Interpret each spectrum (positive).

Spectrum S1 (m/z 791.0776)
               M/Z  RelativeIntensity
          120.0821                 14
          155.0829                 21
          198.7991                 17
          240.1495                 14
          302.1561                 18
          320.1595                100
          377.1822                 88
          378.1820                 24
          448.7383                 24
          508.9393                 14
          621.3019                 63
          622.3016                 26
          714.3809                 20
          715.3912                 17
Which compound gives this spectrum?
Not annotated. tR 4.3 min.

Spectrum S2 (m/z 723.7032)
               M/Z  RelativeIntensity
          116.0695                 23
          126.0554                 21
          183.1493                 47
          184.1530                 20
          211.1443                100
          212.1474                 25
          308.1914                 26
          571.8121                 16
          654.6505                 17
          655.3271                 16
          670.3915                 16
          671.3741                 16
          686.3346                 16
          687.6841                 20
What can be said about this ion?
Neutral losses: 2 H2O to 687.6841. Low-mass fragments fit 126.0554 C6H8NO2+, 116.0695 C5H10NO2+. tR 4.1 min.

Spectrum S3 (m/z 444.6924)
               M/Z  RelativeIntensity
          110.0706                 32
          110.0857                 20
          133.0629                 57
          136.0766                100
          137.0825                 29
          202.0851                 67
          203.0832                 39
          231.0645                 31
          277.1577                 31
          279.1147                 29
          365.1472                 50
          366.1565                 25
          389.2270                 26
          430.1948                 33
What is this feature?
Low-mass fragments fit 110.0706 C5H8N3+. Often a marker: 110.0706 (histidine immonium); isomers are possible. tR 3.3 min.

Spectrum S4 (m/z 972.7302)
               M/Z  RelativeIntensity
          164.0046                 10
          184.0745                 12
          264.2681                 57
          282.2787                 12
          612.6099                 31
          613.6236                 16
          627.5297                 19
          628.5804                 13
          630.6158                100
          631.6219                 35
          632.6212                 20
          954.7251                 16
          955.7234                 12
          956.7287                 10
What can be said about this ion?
C54H102NO13+; most likely C54H101NO13 as [M+H]+. No structure assigned. Likely class: Sphingolipids. tR 8.3 min.

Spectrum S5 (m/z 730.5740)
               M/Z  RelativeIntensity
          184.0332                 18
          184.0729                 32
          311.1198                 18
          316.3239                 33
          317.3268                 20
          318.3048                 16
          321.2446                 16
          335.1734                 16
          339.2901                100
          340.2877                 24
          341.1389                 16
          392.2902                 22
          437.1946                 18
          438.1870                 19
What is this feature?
Assigned ions: 392.2902 C20H43NO4P+, 339.2901 C21H39O3+, 184.0729 C5H15NO4P+. Ion formula probably C41H81NO7P+. tR 6.4 min.

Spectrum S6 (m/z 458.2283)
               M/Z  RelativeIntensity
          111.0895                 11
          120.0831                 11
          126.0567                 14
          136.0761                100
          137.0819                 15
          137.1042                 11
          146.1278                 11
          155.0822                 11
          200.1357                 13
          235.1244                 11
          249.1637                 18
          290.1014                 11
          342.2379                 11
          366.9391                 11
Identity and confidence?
Fragment formulas: 290.1014 C15H16NO5+, 249.1637 C19H21+, 146.1278 C6H16N3O+, 136.0761 C8H10NO+. Ion formula probably C24H32N3O6+. tR 3.4 min.
Chance of each structure for C24H31N3O6 [M+H]+: Tyr-Leu-Tyr, CC(C)CC(NC(=O)C(N)Cc1ccc(O)cc1)C(=O)NC(Cc1ccc(O)cc1)C(=O)O 0.15 | Tyr-Tyr-Leu, CC(C)CC(NC(=O)C(Cc1ccc(O)cc1)NC(=O)C(N)Cc1ccc(O)cc1)C(=O)O 0.12 | Leu-Tyr-Tyr, CC(C)CC(N)C(=O)NC(Cc1ccc(O)cc1)C(=O)NC(Cc1ccc(O)cc1)C(=O)O 0.05 | Tyr-Ile-Tyr, CCC(C)C(NC(=O)C(N)Cc1ccc(O)cc1)C(=O)NC(Cc1ccc(O)cc1)C(=O)O 0.04 | not listed 0.64

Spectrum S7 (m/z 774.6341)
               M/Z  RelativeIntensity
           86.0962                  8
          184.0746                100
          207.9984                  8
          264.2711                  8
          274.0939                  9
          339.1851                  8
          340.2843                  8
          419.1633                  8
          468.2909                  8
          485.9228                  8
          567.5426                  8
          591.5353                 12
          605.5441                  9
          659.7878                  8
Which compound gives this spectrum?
Fragment formulas: 591.5353 C38H71O4+, 184.0746 C12H10NO+. Probably PC O-36:1, C44H88NO7P, as [M+H]+. tR 7.1 min.

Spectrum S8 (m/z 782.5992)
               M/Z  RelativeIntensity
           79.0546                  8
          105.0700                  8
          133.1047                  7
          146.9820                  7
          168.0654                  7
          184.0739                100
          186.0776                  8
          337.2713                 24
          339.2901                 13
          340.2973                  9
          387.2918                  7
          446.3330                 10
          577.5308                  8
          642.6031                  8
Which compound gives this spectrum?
Low-mass fragments fit 105.0700 C8H9+, 79.0546 C6H7+. tR 7.7 min.

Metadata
Study organism: Pseudomonas aeruginosa group
MS platform: maXis
Study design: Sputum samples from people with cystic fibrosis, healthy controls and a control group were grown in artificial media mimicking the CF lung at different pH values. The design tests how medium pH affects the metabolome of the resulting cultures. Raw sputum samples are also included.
This injection: material: sputum (uncultured)
Data set: WinCF pH Experiments
